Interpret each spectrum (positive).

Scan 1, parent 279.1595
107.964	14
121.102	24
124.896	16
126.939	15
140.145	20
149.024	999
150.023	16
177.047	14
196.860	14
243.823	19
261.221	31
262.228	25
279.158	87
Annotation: Ion C16H23O4+, likely [M+H]+ of C16H22O4; structure open. This scan alone may not settle the call. Confidence 0.89. Retention time: 7.6 min.
Peak formulas, by exact mass: 149.024 C8H5O3+ | 279.158 precursor
Structure candidates for C16H22O4 [M+H]+, most likely first: 47% Dibutyl phthalate, CCCCOC(=O)c1ccccc1C(=O)OCCCC | 6% Diisobutyl phthalate, CC(C)COC(=O)c1ccccc1C(=O)OCC(C)C | 4% Octyl hydrogen phthalate, CCCCCCCCOC(=O)c1ccccc1C(=O)O | 43% none of these

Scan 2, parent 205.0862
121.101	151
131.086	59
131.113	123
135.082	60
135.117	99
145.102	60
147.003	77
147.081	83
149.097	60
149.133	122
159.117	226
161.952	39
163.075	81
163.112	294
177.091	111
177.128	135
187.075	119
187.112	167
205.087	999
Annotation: Best ion formula, uncertain: C12H13O3+. This scan alone may not settle the call. Retention time: 7.7 min.

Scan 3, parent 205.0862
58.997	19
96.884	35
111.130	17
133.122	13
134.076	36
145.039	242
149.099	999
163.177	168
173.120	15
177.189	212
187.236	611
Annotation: Best ion formula, uncertain: C12H13O3+. This scan alone may not settle the call. Some main peaks are unassigned, so the spectrum may be mixed. Retention time: 7.7 min.

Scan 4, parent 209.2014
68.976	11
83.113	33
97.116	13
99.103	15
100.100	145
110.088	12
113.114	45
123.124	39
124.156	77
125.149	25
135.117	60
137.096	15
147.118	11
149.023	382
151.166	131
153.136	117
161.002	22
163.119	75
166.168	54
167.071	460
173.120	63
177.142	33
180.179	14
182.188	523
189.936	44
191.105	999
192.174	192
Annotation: Mass differences fit NH3 to 192.174. Low-mass fragments fit 135.117 C10H15+. No formula scored well. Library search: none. Retention time: 7.7 min.

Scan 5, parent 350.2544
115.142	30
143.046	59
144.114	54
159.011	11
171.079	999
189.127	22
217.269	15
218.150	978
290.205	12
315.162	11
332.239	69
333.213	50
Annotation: Low-mass fragments fit 144.114 C6H14N3O+, 143.046 C5H7N2O3+. No formula scored well. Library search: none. Retention time: 7.7 min.

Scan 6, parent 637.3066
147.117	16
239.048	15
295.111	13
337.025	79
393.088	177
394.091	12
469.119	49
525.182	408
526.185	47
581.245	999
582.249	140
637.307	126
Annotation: Best ion formula, uncertain: C33H51O8P2+. Confidence 0.58. Retention time: 7.7 min.
Peak formulas, by exact mass: 337.025 C11H15O8P2+ | 393.088 C15H23O8P2+ | 469.119 C21H27O8P2+ | 525.182 C25H35O8P2+ | 581.245 C29H43O8P2+ (C4H8 lost) | 637.307 precursor
Structure candidates for C33H50O8P2 [M+H]+, most likely first: 47% CC(C)(C)c1ccc(OP2(=O)OCC3(CO2)COP(=O)(Oc2ccc(C(C)(C)C)cc2C(C)(C)C)OC3)c(C(C)(C)C)c1 | 53% none of these

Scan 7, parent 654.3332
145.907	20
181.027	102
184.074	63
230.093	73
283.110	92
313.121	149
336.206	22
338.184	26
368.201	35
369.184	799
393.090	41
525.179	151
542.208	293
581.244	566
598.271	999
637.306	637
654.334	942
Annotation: Best ion formula, uncertain: C33H54NO8P2+. This scan alone may not settle the call. Confidence 0.69. Retention time: 7.7 min.
Peak formulas, by exact mass: 181.027 C5H10O5P+ | 184.074 C5H15NO4P+ | 283.110 C14H20O4P+ | 313.121 C15H22O5P+ | 369.184 C19H30O5P+ | 525.179 C25H35O8P2+ | 542.208 C25H38NO8P2+ | 581.244 C29H43O8P2+ (C4H11N lost) | 598.271 C29H46NO8P2+ (C4H8 lost) | 637.306 C33H51O8P2+ (NH3 lost) | 654.334 precursor

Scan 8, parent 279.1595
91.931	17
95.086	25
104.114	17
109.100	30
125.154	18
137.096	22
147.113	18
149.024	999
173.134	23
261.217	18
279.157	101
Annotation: Tentatively Dibutyl phthalate, CCCCOC(=O)c1ccccc1C(=O)OCCCC or a related isomer (C16H22O4, [M+H]+). Likely class: Benzene and substituted derivatives. Confidence 0.52. Retention time: 7.7 min.
Peak formulas, by exact mass: 149.024 C8H5O3+ | 279.157 precursor
Structure candidates for C16H22O4 [M+H]+, most likely first: 52% Dibutyl phthalate, CCCCOC(=O)c1ccccc1C(=O)OCCCC | 7% Diisobutyl phthalate, CC(C)COC(=O)c1ccccc1C(=O)OCC(C)C | 5% MEHP, CCCCC(CC)COC(=O)c1ccccc1C(=O)O | 36% none of these

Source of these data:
MS platform: LTQ Velos ETD
Run type: pooled QC
Method: LC-MS/MS lipidomics, positive mode
Dataset: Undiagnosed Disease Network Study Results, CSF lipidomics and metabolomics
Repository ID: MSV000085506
